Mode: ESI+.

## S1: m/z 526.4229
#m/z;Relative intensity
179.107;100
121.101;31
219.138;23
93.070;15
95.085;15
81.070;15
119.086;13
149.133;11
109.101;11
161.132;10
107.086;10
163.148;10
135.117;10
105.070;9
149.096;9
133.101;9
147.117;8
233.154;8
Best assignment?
By mass alone: 163.148 C12H19+, 161.132 C12H17+, 149.133 C11H17+, 149.096 C10H13O+, 147.117 C11H15+, 135.117 C10H15+, 119.086 C9H11+, 109.101 C8H13+, 107.086 C8H11+, 105.070 C8H9+, 95.085 C7H11+, 93.070 C7H9+, 81.070 C6H9+. Candidate ion formulas, none certain: C29H56N3O5+ (score 0.12, explains 100%). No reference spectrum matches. Observed at 10.0 min.

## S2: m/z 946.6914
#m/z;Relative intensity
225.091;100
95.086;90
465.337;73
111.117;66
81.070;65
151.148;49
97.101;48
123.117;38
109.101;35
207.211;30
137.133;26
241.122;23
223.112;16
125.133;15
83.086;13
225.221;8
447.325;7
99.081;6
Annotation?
By mass alone: 151.148 C11H19+, 137.133 C10H17+, 125.133 C9H17+, 123.117 C9H15+, 111.117 C8H15+, 109.101 C8H13+, 99.081 C6H11O+, 97.101 C7H13+, 95.086 C7H11+, 83.086 C6H11+, 81.070 C6H9+. No confident formula. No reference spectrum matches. Observed at 9.9 min.

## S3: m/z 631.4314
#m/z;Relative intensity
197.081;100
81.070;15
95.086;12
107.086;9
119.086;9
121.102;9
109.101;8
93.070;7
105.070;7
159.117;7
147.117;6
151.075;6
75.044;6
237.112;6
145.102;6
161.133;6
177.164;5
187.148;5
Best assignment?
By mass alone: 161.133 C12H17+, 159.117 C12H15+, 147.117 C11H15+, 145.102 C11H13+, 119.086 C9H11+, 109.101 C8H13+, 107.086 C8H11+, 105.070 C8H9+, 95.086 C7H11+, 93.070 C7H9+, 81.070 C6H9+, 75.044 C3H7O2+. Candidate ion formulas, none certain: C36H59N2O7+ (score 0.49, explains 100%). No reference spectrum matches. Observed at 10.4 min.

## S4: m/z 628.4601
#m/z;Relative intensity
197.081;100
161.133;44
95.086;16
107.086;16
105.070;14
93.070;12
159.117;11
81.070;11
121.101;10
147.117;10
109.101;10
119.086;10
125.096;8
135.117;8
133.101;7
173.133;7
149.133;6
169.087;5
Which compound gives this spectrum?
By mass alone: 173.133 C13H17+, 161.133 C12H17+, 159.117 C12H15+, 149.133 C11H17+, 147.117 C11H15+, 135.117 C10H15+, 125.096 C8H13O+, 119.086 C9H11+, 109.101 C8H13+, 107.086 C8H11+, 105.070 C8H9+, 95.086 C7H11+, 93.070 C7H9+, 81.070 C6H9+. No confident formula. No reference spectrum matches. Observed at 10.2 min.

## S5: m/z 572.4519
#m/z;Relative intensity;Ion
241.217;100;C15H29O2+
255.232;99;C16H31O2+
97.101;89;C7H13+
111.117;64;C8H15+
83.086;55;C6H11+
85.065;43;C5H9O+
185.190;35;C12H25O+
199.206;21;C13H27O+
183.174;18;C12H23O+
125.132;15;C9H17+
201.185;12;C12H25O2+
197.190;10;C13H25O+
109.101;10;C8H13+
481.386;10;
95.085;9;C7H11+
85.101;8;C6H13+
215.201;7;C13H27O2+
81.070;7;C6H9+
What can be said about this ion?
Ion formula probably C32H62NO7+. Estimated probability 0.51. Observed at 9.9 min.

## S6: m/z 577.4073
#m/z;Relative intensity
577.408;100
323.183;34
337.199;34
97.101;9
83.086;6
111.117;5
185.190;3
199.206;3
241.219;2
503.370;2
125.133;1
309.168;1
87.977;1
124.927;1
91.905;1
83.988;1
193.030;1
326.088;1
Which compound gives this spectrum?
Candidate ion formulas, none certain: C32H58NaO7+ (score 0.55, explains 82%); C38H57O2S+ (score 0.35, explains 79%). If right, neutral C32H58O7, [M+Na]+. Under C32H58NaO7+: assigned ions: 503.370 C29H52NaO5+, 337.199 C17H30NaO5+, 323.183 C16H28NaO5+, 199.206 C13H27O+, 185.190 C12H25O+, 111.117 C8H15+, 97.101 C7H13+, 83.086 C6H11+. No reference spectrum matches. Observed at 9.9 min.

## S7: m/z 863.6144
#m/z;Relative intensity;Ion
863.616;100;precursor
93.070;10;C7H9+
79.054;10;C6H7+
585.392;9;
587.410;9;
91.054;8;C7H7+
615.439;8;
121.101;6;
81.070;6;C6H9+
95.086;6;C7H11+
105.070;5;C8H9+
119.085;4;C9H11+
565.429;4;
107.086;4;C8H11+
135.117;3;C10H15+
133.101;2;
109.101;2;C8H13+
131.086;2;C10H11+
Annotation?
Ion formula probably C55H84NaO6+. Observed at 10.1 min.

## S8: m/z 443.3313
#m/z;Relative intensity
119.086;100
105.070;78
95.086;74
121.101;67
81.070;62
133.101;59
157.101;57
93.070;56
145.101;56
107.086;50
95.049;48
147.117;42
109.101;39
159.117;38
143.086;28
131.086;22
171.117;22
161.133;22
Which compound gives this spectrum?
Candidate ion formulas, none certain: C32H43O+ (score 0.88, explains 100%). Under C32H43O+: main product ions: 171.117 C13H15+, 161.133 C12H17+, 159.117 C12H15+, 157.101 C12H13+, 147.117 C11H15+, 145.101 C11H13+, 143.086 C11H11+, 131.086 C10H11+, 119.086 C9H11+, 109.101 C8H13+, 107.086 C8H11+, 105.070 C8H9+, 95.086 C7H11+, 95.049 C6H7O+, 93.070 C7H9+, 81.070 C6H9+. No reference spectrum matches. Observed at 10.2 min.

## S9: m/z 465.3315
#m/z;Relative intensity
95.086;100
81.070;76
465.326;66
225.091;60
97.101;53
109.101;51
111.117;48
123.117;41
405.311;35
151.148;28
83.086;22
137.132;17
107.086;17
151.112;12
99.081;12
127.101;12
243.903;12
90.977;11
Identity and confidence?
Losses from the precursor: C2H4O2 to 405.311. By mass alone: 151.148 C11H19+, 151.112 C10H15O+, 137.132 C10H17+, 123.117 C9H15+, 111.117 C8H15+, 109.101 C8H13+, 107.086 C8H11+, 99.081 C6H11O+, 97.101 C7H13+, 95.086 C7H11+, 83.086 C6H11+, 81.070 C6H9+. Candidate ion formulas, none certain: C26H45N2O5+ (score 0.46, explains 89%). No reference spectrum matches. Observed at 9.9 min.

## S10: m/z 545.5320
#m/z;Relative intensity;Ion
95.086;100;C7H11+
81.070;72;C6H9+
109.101;61;C8H13+
545.534;45;precursor
121.101;38;
135.117;36;C10H15+
83.086;33;C6H11+
527.518;31;C37H67O+ (H2O lost)
504.392;29;
97.101;27;C7H13+
123.117;25;C9H15+
93.070;20;C7H9+
149.132;15;C11H17+
107.085;15;C8H11+
85.101;14;C6H13+
111.117;14;C8H15+
79.054;13;C6H7+
137.132;11;C10H17+
Annotation?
Ion formula probably C37H69O2+. Estimated probability 0.76. Observed at 9.8 min.
Possible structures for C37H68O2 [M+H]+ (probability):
  0.05 heptatriaconta-9,28-diene-18,20-dione, CCCCCCCCC=CCCCCCCCC(=O)CC(=O)CCCCCCCC=CCCCCCCCC
  0.05 heptatriaconta-8,15-diene-2,21-dione, CCCCCCCCCCCCCCCCC(=O)CCCCC=CCCCCCC=CCCCCCC(C)=O
  0.04 nonadecyl (9Z,12Z,15Z)-octadeca-9,12,15-trienoate, CCC=CCC=CCC=CCCCCCCCC(=O)OCCCCCCCCCCCCCCCCCCC
  0.86 other

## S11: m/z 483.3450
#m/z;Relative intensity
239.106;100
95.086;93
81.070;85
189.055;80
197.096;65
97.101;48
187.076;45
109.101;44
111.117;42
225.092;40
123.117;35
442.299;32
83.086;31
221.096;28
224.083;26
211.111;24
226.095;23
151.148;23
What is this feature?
By mass alone: 151.148 C11H19+, 123.117 C9H15+, 111.117 C8H15+, 109.101 C8H13+, 97.101 C7H13+, 95.086 C7H11+, 83.086 C6H11+, 81.070 C6H9+. Candidate ion formulas, none certain: C29H48NaO4+ (score 0.27, explains 92%); C24H52O7P+ (score 0.23, explains 92%). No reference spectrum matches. Observed at 9.8 min.

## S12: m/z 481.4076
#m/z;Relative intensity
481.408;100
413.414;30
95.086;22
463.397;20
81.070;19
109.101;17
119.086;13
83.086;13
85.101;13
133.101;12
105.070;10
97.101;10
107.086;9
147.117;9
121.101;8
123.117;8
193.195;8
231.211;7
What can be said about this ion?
Losses from the precursor: H2O to 463.397. Candidate ion formulas, none certain: C30H57O2S+ (score 0.80, explains 100%). Under C30H57O2S+: peaks explained: 463.397 C30H55OS+, 413.414 C30H53+, 231.211 C17H27+, 193.195 C14H25+, 147.117 C11H15+, 123.117 C9H15+, 119.086 C9H11+, 109.101 C8H13+, 107.086 C8H11+, 105.070 C8H9+, 97.101 C7H13+, 95.086 C7H11+, 85.101 C6H13+, 83.086 C6H11+, 81.070 C6H9+. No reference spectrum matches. Observed at 9.8 min.

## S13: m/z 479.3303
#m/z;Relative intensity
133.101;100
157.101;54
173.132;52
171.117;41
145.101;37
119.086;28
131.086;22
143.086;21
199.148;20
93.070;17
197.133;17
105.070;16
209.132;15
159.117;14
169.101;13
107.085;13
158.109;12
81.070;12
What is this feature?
Candidate ion formulas, none certain: C27H47N2O3S+ (score 0.59, explains 100%); C35H43O+ (score 0.38, explains 100%). If right, neutral C27H46N2O3S, [M+H]+. Under C27H47N2O3S+: fragments: 199.148 C15H19+, 197.133 C15H17+, 173.132 C13H17+, 171.117 C13H15+, 169.101 C13H13+, 159.117 C12H15+, 157.101 C12H13+, 145.101 C11H13+, 143.086 C11H11+, 131.086 C10H11+, 119.086 C9H11+, 107.085 C8H11+, 105.070 C8H9+, 93.070 C7H9+, 81.070 C6H9+. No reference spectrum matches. Observed at 10.0 min.

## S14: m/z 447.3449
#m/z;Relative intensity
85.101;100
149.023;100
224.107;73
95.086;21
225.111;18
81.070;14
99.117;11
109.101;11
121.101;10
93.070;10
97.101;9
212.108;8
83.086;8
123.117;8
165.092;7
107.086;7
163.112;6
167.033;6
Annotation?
By mass alone: 165.092 C10H13O2+, 163.112 C11H15O+, 123.117 C9H15+, 109.101 C8H13+, 107.086 C8H11+, 99.117 C7H15+, 97.101 C7H13+, 95.086 C7H11+, 93.070 C7H9+, 85.101 C6H13+, 83.086 C6H11+, 81.070 C6H9+. No confident formula. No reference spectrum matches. Observed at 10.3 min.

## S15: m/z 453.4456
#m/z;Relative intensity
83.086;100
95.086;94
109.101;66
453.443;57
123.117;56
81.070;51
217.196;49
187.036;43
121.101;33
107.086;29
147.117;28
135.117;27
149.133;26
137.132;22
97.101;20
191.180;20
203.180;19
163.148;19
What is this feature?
Candidate ion formulas, none certain: C33H57+ (score 0.87, explains 94%). Under C33H57+: fragments: 217.196 C16H25+, 203.180 C15H23+, 191.180 C14H23+, 163.148 C12H19+, 149.133 C11H17+, 147.117 C11H15+, 137.132 C10H17+, 135.117 C10H15+, 123.117 C9H15+, 109.101 C8H13+, 107.086 C8H11+, 97.101 C7H13+, 95.086 C7H11+, 83.086 C6H11+, 81.070 C6H9+. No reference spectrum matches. Observed at 10.3 min.

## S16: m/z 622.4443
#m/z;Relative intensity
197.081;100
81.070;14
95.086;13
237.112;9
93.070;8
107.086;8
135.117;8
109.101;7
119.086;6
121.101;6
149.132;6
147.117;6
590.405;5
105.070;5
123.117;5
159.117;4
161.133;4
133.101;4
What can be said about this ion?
Candidate ion formulas, none certain: C32H65NO8P+ (score 0.66, explains 96%). If right, neutral C32H64NO8P, [M+H]+. Under C32H65NO8P+: peaks explained: 237.112 C13H17O4+, 197.081 C10H13O4+, 161.133 C12H17+, 159.117 C12H15+, 149.132 C11H17+, 147.117 C11H15+, 135.117 C10H15+, 123.117 C9H15+, 119.086 C9H11+, 109.101 C8H13+, 107.086 C8H11+, 105.070 C8H9+, 95.086 C7H11+, 93.070 C7H9+, 81.070 C6H9+. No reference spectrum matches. Observed at 10.2 min.

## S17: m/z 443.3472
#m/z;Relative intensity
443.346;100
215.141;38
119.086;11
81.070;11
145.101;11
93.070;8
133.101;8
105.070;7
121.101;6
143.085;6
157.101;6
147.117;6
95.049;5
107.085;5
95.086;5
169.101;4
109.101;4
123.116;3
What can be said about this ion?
By mass alone: 169.101 C13H13+, 157.101 C12H13+, 147.117 C11H15+, 145.101 C11H13+, 143.085 C11H11+, 119.086 C9H11+, 109.101 C8H13+, 107.085 C8H11+, 105.070 C8H9+, 95.086 C7H11+, 95.049 C6H7O+, 93.070 C7H9+, 81.070 C6H9+. No confident formula. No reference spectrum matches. Observed at 10.0 min.

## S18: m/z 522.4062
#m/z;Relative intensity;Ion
121.101;100;
504.397;78;C33H50N3O+ (H2O lost)
522.409;70;precursor
93.070;42;C7H9+
440.426;31;
476.401;18;C32H50N3+ (CH2O2 lost)
109.101;15;C8H13+
157.077;14;
149.096;11;C10H13O+
107.086;11;C8H11+
95.086;10;C7H11+
466.346;10;
79.054;10;C6H7+
81.070;9;C6H9+
481.409;8;
320.332;7;C22H42N+
85.101;6;C6H13+
91.054;6;C7H7+
Identity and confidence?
Ion formula probably C33H52N3O2+. Estimated probability 0.57. Observed at 9.8 min.
Possible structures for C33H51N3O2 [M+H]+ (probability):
  0.15 CC(C)=CCCC(C)(O)C1CCC2(C)C1C(=NO)CC1C3(C)Cc4cnc(C)nc4C(C)(C)C3CCC12C
  0.08 CC1(C)CCC2(C(=O)O)CCC3(C)C(=CCC4C5(C)Cc6cn(CCN)nc6C(C)(C)C5CCC43C)C2C1
  0.77 other

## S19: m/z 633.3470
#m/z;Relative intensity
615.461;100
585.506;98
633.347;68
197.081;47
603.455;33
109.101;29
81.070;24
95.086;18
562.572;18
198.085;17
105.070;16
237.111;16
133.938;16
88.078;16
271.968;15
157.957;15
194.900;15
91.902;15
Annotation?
By mass alone: 109.101 C8H13+, 105.070 C8H9+, 95.086 C7H11+, 81.070 C6H9+. No confident formula. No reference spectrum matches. Observed at 10.3 min.

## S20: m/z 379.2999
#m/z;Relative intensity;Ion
379.300;100;precursor
338.342;22;
268.182;15;C19H24O+•
109.101;10;C8H13+
267.175;10;C19H23O+ (C8H16 lost)
173.096;9;C12H13O+
184.889;7;
227.143;7;C16H19O+ (C11H20 lost)
95.086;7;C7H11+
201.127;6;C14H17O+ (C13H22 lost)
269.191;6;C19H25O+ (C8H14 lost)
111.117;5;C8H15+
81.070;5;C6H9+
253.159;4;C18H21O+ (C9H18 lost)
171.080;4;C12H11O+
90.977;4;
107.967;3;
225.127;3;C16H17O+ (C11H22 lost)
What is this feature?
Composition C27H39O+; not identified further. Estimated probability 0.90. Observed at 9.9 min.

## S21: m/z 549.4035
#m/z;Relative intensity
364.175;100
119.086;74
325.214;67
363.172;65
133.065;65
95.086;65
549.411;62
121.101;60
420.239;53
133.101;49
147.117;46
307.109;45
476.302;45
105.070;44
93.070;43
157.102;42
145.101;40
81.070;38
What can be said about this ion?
By mass alone: 157.102 C12H13+, 147.117 C11H15+, 145.101 C11H13+, 119.086 C9H11+, 105.070 C8H9+, 95.086 C7H11+, 93.070 C7H9+, 81.070 C6H9+. No confident formula. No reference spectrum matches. Observed at 10.1 min.

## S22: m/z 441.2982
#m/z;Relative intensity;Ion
441.298;100;precursor
255.211;12;C19H27+ (C7H15NaO4 lost)
109.101;6;C8H13+
87.977;5;
315.157;4;C17H24NaO4+ (C9H18 lost)
83.050;4;C5H7O+
173.133;4;C13H17+
81.070;3;C6H9+
121.065;3;C8H9O+
138.031;3;C7H6O3+•
203.179;3;C15H23+
105.070;3;C8H9+
118.997;2;
Annotation?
Tentatively Maxacalcitol, C=C1C(=CC=C2CCCC3(C)C2CCC3C(C)OCCC(C)(C)O)CC(O)CC1O or a related isomer (C26H42O4, [M+Na]+). Class: Steroids and steroid derivatives. Estimated probability 0.60. Observed at 9.8 min.
Possible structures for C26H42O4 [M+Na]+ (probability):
  0.47 Maxacalcitol, C=C1C(=CC=C2CCCC3(C)C2CCC3C(C)OCCC(C)(C)O)CC(O)CC1O
  0.53 other

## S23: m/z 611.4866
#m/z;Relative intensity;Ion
81.070;100;C6H9+
95.085;91;C7H11+
109.101;74;C8H13+
499.241;69;
121.101;63;
107.086;60;C8H11+
135.117;45;C10H15+
93.070;44;C7H9+
123.117;39;C9H15+
149.133;32;C11H17+
105.070;31;C8H9+
119.085;30;C9H11+
555.303;30;
147.117;29;C11H15+
387.114;29;
133.101;29;
175.149;28;C13H19+
443.178;27;
What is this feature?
Ion formula probably C34H68NaO7+. Another ion of the same compound would help confirm this. Estimated probability 0.57. Observed at 10.3 min.

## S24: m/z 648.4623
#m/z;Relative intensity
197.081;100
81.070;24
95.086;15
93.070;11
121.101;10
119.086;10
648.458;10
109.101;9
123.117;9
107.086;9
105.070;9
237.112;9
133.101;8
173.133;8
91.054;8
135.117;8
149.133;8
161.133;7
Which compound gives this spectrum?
Candidate ion formulas, none certain: C41H62NO5+ (score 0.71, explains 100%); C34H67NO8P+ (score 0.09, explains 100%). Under C41H62NO5+: fragments: 237.112 C13H17O4+, 197.081 C10H13O4+, 173.133 C13H17+, 161.133 C12H17+, 149.133 C11H17+, 135.117 C10H15+, 123.117 C9H15+, 119.086 C9H11+, 109.101 C8H13+, 107.086 C8H11+, 105.070 C8H9+, 95.086 C7H11+, 93.070 C7H9+, 91.054 C7H7+, 81.070 C6H9+. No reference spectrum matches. Observed at 10.2 min.

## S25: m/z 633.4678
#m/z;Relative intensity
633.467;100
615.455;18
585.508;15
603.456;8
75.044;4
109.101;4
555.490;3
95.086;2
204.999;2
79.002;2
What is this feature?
Losses from the precursor: CH2O to 603.456. By mass alone: 109.101 C8H13+, 95.086 C7H11+, 75.044 C3H7O2+. No confident formula. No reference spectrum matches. Observed at 10.3 min.

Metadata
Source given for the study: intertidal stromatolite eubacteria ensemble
Mass spectrometer: Q Exactive
Study design: Stromatolite samples from an intertidal pool were profiled by LC-MS/MS for natural products. Four subsamples (flags) were extracted, and one bulk extract was separated into C18 flash chromatography fractions.
Preparation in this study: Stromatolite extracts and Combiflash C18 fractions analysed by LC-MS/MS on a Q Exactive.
Setting: intertidal pool
Study: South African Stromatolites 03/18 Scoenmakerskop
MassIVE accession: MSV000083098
